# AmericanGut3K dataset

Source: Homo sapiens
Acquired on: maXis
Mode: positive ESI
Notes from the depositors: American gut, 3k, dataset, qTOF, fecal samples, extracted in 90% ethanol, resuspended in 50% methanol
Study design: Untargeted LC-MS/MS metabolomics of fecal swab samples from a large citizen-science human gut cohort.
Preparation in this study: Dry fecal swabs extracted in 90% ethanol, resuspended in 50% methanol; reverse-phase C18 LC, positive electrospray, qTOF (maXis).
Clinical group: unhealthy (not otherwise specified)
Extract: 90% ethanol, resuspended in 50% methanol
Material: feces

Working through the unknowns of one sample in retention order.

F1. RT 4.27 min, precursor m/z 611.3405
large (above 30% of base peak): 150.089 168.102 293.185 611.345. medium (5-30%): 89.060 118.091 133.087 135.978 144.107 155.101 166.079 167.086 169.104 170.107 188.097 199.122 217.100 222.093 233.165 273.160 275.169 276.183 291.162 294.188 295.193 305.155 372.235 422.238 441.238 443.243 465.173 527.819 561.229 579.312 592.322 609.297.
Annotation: Likely formula C33H46N4O7 ([M+H]+, ion C33H47N4O7+). Likely class: Tetrapyrroles and derivatives. This scan alone may not settle the call. (p = 0.79).
Peaks:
150.089 = C9H12NO+
168.102 = C9H14NO2+
199.122 = C13H15N2+
217.100 = C17H13+
275.169 = C11H23N4O4+
291.162 = C11H23N4O5+
293.185 = C16H25N2O3+
372.235 = C19H34NO6+
579.312 = C32H43N4O6+
611.345 = C33H47N4O7+ precursor

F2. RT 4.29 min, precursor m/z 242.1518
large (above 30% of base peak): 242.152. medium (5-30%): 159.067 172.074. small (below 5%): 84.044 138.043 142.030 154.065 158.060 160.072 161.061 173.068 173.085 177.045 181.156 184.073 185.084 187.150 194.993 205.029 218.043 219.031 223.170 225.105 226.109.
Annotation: Tentative composition C16H20NO+. (p = 0.80).
Peaks:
84.044 = C4H6NO+
154.065 = C11H8N+
158.060 = C10H8NO+
172.074 = C11H10NO+
184.073 = C12H10NO+
242.152 = C16H20NO+ precursor

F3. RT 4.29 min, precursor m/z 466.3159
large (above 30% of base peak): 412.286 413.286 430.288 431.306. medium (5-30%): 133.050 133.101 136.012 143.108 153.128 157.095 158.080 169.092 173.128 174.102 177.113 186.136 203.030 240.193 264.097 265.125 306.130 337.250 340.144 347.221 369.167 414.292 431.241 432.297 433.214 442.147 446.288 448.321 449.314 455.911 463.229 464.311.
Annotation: Ion formula C26H44NO6+; adduct and structure open.
